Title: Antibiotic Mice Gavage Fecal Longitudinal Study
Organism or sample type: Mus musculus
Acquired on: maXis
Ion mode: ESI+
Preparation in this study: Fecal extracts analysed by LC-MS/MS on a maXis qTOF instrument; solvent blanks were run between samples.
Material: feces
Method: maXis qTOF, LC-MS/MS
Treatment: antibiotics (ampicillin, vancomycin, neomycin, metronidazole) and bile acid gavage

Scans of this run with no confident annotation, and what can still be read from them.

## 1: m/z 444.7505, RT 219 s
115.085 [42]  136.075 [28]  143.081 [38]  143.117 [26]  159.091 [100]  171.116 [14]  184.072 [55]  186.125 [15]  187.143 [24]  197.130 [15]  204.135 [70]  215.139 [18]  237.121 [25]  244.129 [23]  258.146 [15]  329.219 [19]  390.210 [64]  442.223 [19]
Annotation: Fragments with one fitting formula: 159.091 C10H11N2+, 143.081 C6H11N2O2+.

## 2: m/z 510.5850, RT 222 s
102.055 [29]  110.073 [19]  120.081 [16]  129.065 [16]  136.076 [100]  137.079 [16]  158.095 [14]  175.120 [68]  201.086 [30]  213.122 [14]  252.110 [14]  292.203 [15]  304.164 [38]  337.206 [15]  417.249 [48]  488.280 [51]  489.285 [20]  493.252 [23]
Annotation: Fragments with one fitting formula: 136.076 C8H10NO+, 129.065 C5H9N2O2+, 120.081 C8H10N+, 102.055 C4H8NO2+.

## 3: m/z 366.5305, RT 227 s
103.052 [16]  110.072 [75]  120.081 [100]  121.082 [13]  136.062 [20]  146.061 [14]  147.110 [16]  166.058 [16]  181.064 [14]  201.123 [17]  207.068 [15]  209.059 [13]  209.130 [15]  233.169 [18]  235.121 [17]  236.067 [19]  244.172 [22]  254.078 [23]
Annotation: Fragments with one fitting formula: 120.081 C8H10N+.

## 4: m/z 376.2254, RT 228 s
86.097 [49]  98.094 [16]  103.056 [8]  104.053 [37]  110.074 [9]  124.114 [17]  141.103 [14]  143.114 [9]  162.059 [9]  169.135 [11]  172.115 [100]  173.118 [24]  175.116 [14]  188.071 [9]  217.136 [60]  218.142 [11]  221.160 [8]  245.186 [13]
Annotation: Ion formula probably C17H34N3O4S+.
Peaks: m/z 86.097 C5H12N+; m/z 104.053 C4H10NS+; m/z 141.103 C7H13N2O+; m/z 162.059 C6H12NO2S+; m/z 172.115 C9H18NS+; m/z 175.116 C9H19OS+; m/z 188.071 C11H10NO2+; m/z 217.136 C10H21N2OS+; m/z 245.186 C12H25N2O3+
Possible structures for C17H33N3O4S [M+H]+ (probability): Met-Leu-Leu, CSCCC(N)C(=O)NC(CC(C)C)C(=O)NC(CC(C)C)C(=O)O, p=8%; Met-Ile-Leu, CCC(C)C(NC(=O)C(N)CCSC)C(=O)NC(CC(C)C)C(=O)O, p=6%; other, p=86%

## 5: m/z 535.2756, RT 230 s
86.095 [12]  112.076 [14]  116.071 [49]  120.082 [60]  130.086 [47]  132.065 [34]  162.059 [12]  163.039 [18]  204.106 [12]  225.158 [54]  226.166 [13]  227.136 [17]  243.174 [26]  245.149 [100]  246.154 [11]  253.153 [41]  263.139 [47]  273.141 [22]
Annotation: Ion C26H39N4O8+, likely [M+H]+ of C26H38N4O8; structure open. Likely class: Polypeptides.
Peaks: m/z 112.076 C6H10NO+; m/z 116.071 C5H10NO2+; m/z 130.086 C6H12NO2+; m/z 132.065 C5H10NO3+; m/z 163.039 C9H7O3+; m/z 227.136 C6H19N4O5+; m/z 243.174 C17H23O+; m/z 245.149 C11H21N2O4+; m/z 253.153 C13H21N2O3+; m/z 263.139 C14H19N2O3+; m/z 273.141 C7H21N4O7+

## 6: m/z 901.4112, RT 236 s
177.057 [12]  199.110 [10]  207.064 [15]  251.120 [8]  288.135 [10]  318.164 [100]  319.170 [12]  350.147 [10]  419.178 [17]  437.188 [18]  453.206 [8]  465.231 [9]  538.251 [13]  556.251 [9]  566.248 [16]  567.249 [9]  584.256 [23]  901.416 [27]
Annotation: Ion formula probably C42H61N8O12S+.

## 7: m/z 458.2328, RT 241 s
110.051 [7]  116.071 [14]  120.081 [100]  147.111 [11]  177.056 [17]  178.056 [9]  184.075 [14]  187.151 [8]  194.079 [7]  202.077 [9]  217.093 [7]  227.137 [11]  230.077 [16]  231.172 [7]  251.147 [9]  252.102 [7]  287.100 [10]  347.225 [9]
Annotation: Fragments with one fitting formula: 120.081 C8H10N+, 116.071 C5H10NO2+.

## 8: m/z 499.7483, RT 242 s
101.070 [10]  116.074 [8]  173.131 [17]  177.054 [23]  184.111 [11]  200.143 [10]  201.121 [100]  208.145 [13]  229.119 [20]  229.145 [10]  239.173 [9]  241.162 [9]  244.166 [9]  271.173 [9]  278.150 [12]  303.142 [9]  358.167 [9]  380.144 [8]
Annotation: Fragments with one fitting formula: 101.070 C4H9N2O+.

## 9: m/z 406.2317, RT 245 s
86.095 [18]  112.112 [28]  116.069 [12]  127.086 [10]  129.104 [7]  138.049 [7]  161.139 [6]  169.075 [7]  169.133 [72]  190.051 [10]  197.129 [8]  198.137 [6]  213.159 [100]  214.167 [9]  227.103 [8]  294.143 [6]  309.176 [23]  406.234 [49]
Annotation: Fragments with one fitting formula: 161.139 C6H17N4O+, 112.112 C7H14N+, 86.095 C5H12N+.

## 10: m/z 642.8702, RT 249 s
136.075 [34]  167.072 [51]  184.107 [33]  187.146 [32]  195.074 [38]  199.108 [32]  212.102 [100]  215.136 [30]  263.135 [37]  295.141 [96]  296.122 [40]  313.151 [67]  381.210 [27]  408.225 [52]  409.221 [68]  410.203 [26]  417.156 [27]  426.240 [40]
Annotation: Not annotated.

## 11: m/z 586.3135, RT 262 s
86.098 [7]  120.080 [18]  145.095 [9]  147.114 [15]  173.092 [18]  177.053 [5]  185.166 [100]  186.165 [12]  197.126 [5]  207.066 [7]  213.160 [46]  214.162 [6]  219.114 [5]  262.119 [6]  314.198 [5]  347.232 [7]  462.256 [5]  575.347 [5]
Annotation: Fragments with one fitting formula: 173.092 C7H13N2O3+, 120.080 C8H10N+.

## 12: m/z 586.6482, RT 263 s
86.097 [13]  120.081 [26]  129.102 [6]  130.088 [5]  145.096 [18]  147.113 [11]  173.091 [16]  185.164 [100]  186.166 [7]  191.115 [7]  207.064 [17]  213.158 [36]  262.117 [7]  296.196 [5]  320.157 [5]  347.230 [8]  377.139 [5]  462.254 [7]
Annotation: Fragments with one fitting formula: 120.081 C8H10N+, 86.097 C5H12N+.

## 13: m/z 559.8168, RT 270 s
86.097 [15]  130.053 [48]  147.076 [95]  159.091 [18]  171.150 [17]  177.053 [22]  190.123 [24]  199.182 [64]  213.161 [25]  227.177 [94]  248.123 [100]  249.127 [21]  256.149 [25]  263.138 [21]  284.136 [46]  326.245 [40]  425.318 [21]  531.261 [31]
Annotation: Fragments with one fitting formula: 159.091 C10H11N2+, 147.076 C5H11N2O3+, 86.097 C5H12N+.

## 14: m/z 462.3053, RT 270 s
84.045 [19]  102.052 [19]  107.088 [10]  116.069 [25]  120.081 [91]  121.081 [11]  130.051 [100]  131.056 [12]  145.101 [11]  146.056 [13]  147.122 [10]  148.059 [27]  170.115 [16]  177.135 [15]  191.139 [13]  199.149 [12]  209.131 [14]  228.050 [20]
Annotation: Fragments with one fitting formula: 145.101 C11H13+, 130.051 C5H8NO3+, 120.081 C8H10N+, 84.045 C4H6NO+.

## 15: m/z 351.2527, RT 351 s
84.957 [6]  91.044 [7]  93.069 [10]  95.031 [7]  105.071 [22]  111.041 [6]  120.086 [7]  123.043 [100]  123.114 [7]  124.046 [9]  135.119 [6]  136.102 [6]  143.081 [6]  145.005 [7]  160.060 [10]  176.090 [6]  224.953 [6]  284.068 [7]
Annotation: Ion formula probably C21H35O4+.
Peaks: m/z 93.069 C7H9+; m/z 105.071 C8H9+; m/z 123.043 C7H7O2+
